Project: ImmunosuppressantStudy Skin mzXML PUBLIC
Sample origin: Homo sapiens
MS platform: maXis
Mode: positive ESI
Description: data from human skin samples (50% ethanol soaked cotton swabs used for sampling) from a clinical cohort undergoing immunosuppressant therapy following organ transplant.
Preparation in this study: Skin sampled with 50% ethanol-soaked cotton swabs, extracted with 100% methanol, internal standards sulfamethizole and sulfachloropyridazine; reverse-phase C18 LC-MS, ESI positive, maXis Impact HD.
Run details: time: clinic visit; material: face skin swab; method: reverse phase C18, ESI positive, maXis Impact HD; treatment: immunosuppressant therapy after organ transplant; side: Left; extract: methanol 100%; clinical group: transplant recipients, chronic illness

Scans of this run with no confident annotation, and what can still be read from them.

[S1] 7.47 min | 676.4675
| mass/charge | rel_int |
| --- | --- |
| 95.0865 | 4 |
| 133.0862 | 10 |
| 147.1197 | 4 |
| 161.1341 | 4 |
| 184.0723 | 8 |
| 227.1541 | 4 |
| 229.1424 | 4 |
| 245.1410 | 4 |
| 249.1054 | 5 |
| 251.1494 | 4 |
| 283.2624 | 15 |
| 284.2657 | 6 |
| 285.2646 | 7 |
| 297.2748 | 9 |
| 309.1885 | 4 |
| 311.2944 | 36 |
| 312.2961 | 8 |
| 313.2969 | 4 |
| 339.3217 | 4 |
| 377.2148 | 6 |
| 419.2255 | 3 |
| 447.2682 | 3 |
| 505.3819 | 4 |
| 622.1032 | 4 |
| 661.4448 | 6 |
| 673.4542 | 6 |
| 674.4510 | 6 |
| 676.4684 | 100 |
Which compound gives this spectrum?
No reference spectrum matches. Formula: undetermined. Small ions: 95.0865 C7H11+.

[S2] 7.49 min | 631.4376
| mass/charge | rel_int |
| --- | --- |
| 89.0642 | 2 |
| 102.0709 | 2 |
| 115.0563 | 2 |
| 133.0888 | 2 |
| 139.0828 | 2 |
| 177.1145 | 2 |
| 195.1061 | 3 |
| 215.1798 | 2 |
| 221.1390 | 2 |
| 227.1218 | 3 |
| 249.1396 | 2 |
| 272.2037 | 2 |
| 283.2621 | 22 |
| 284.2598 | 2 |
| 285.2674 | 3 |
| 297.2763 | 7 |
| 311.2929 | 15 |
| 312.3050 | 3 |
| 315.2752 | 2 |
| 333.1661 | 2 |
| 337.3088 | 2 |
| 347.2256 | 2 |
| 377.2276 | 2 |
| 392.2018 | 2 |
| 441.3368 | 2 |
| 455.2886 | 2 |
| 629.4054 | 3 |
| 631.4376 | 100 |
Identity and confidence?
[M+Na]+ of C32H64O10; a weak lead is CCCCCCCCCCCCCCCC(=O)OCCOCCOCCOCCOCCOCCOCCOCCO or something close to it. This ion alone may not settle the call. Confidence 0.60.

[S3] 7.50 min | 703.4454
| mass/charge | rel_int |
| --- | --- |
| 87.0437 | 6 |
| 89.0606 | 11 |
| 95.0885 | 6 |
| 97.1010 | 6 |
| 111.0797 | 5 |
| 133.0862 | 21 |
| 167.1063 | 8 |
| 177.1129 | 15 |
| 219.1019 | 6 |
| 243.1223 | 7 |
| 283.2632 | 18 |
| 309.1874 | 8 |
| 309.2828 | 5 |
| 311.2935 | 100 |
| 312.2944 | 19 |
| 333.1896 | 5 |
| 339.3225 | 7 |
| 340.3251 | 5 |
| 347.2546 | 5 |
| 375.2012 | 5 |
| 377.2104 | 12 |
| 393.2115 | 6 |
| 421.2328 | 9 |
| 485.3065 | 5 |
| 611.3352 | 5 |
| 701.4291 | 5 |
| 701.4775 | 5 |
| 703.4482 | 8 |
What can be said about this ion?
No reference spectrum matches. Formula: undetermined. Small ions: 97.1010 C7H13+, 89.0606 C4H9O2+, 87.0437 C4H7O2+.

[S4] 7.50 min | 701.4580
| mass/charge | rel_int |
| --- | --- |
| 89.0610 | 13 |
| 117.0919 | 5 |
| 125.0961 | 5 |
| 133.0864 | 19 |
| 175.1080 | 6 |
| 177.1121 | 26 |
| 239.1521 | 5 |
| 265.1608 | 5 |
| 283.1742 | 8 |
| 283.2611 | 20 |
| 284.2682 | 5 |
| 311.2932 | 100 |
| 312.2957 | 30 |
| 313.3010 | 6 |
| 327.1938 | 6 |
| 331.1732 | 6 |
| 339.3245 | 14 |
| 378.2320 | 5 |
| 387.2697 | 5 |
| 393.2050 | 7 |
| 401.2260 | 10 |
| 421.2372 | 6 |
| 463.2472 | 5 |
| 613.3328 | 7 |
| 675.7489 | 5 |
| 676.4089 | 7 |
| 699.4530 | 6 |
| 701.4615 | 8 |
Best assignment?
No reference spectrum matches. Formula: undetermined. Small ions: 117.0919 C6H13O2+.

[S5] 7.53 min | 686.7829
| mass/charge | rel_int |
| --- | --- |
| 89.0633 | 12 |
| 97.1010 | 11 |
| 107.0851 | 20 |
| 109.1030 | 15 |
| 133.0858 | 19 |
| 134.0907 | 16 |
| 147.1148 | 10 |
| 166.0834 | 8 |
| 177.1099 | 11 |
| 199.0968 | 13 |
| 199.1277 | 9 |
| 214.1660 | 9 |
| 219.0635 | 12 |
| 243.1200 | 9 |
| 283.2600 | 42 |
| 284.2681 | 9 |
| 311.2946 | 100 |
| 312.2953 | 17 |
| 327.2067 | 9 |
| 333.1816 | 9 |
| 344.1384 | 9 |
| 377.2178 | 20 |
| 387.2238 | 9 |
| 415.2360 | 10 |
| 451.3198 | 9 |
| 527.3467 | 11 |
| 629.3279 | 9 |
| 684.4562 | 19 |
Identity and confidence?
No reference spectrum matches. Formula: undetermined. Small ions: 107.0851 C8H11+, 97.1010 C7H13+.

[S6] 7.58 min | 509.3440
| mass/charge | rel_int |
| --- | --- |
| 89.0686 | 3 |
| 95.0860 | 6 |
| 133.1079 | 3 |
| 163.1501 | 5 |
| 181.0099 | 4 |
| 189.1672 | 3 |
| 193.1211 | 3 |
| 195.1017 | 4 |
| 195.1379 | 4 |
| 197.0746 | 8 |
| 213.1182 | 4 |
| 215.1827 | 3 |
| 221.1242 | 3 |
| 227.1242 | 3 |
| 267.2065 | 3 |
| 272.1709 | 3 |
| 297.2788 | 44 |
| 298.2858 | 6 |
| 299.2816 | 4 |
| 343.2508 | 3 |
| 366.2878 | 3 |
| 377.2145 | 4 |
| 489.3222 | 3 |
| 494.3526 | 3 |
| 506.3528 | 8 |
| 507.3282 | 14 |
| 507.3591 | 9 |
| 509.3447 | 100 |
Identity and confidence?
Ion formula probably C29H49O7+. A better scan would help confirm this. Confidence 0.71.

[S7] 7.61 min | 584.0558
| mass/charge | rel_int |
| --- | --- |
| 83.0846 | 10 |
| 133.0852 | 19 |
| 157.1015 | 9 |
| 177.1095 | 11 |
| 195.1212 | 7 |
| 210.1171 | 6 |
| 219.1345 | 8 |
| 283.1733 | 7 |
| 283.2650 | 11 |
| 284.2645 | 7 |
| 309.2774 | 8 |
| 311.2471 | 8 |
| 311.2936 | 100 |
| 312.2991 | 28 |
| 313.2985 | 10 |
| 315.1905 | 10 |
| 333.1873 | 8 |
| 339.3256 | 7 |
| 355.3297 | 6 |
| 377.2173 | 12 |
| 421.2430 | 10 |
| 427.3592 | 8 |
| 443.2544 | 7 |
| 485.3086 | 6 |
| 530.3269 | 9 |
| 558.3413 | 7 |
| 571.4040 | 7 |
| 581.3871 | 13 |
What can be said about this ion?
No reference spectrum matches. Formula: undetermined. Small ions: 157.1015 C12H13+, 83.0846 C6H11+.

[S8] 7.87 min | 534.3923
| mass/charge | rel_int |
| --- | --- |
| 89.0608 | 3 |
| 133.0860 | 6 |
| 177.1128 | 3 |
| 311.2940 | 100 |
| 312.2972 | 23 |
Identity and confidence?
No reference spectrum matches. Ranked ion formulas (unconfirmed): C28H57NO6P+, score 0.68. Top candidate: [M+H]+ of C28H56NO6P.

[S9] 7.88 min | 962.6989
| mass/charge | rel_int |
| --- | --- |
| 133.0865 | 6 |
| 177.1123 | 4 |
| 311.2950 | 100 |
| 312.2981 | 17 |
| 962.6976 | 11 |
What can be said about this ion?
C48H100NO17+; most likely C48H96O17 as [M+NH4]+. No structure assigned. Confidence 0.84.
Possible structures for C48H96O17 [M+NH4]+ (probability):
- CCCCCCCCCCCCCCCCCC(=O)OCCOCCOCCOCCOCCOCCOCCOCCOCCOCCOCCOCCOCCOCCOCCO (in silico): 0.16
- something else: 0.84

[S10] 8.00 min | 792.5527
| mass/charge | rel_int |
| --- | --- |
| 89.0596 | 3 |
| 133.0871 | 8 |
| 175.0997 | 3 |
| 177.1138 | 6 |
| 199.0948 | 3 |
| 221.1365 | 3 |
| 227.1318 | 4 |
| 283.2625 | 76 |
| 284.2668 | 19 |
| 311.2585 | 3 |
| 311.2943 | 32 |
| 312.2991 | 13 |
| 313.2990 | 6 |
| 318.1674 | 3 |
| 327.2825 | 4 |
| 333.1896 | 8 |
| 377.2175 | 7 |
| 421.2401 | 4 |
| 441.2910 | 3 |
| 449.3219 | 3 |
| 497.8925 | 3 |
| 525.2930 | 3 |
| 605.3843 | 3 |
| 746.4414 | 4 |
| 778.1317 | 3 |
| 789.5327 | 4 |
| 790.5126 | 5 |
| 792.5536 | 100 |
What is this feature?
Tentatively the lipid PA 42:7 (C45H75O8P, [M+NH4]+). Confidence 0.56.

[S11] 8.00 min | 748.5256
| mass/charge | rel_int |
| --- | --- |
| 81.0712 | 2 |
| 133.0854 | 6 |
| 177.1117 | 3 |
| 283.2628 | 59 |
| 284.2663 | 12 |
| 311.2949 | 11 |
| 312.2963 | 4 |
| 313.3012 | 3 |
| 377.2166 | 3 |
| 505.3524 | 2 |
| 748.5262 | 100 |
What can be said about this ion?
Ion formula probably C38H76NaO12+. The selected precursor is its M+1 isotope peak. Confidence 0.63.

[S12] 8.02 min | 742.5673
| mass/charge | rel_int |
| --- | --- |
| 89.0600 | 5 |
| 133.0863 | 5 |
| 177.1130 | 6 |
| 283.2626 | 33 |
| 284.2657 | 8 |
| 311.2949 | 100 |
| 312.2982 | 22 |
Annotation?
[M+NH4]+ of C38H76O12; a weak lead is CCCCCCCCCCCCCCCCCC(=O)OCCOCCOCCOCCOCCOCCOCCOCCOCCOCCO or something close to it. Likely class: Fatty Acyls. Confidence 0.65.
Possible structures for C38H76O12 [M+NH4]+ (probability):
- CCCCCCCCCCCCCCCCCC(=O)OCCOCCOCCOCCOCCOCCOCCOCCOCCOCCO: 0.65
- something else: 0.35

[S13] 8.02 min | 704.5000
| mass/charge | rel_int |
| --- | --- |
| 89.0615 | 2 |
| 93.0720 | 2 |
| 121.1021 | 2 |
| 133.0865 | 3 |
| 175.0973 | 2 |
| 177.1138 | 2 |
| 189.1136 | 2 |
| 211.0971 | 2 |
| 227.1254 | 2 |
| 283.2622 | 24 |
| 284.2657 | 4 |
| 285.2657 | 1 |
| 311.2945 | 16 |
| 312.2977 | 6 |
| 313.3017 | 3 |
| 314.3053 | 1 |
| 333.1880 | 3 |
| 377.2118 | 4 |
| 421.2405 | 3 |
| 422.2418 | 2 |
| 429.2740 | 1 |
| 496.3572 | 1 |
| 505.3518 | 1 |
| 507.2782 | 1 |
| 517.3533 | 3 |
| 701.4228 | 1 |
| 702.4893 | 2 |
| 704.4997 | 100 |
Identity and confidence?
Ion formula probably C36H72NaO11+. The selected precursor is its M+1 isotope peak. Confidence 0.54.

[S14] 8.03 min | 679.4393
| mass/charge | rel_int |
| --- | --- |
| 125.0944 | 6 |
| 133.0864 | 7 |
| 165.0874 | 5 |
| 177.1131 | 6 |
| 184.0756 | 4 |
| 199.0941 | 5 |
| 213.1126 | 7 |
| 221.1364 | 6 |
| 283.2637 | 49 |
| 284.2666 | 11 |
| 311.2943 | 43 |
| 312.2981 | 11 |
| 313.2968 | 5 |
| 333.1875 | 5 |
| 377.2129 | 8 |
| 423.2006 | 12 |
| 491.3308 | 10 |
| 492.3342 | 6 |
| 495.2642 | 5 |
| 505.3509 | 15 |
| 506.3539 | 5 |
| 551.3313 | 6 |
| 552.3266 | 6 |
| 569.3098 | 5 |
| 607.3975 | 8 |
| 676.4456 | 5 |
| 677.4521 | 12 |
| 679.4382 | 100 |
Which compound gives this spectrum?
Ion formula probably C36H64NaO10+.

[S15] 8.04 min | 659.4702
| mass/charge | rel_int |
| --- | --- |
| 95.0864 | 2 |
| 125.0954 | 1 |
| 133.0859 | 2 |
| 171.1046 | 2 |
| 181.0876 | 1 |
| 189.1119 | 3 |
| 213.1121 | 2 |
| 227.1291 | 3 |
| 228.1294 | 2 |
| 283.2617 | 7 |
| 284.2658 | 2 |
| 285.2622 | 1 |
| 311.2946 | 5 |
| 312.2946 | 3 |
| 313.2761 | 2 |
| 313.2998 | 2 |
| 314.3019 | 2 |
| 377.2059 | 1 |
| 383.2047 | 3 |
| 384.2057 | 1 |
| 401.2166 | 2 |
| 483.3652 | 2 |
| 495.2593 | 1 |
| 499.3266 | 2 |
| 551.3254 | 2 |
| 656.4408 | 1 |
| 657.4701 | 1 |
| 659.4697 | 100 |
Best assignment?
Ion formula probably C34H68NaO10+. This ion alone may not settle the call. Confidence 0.69.
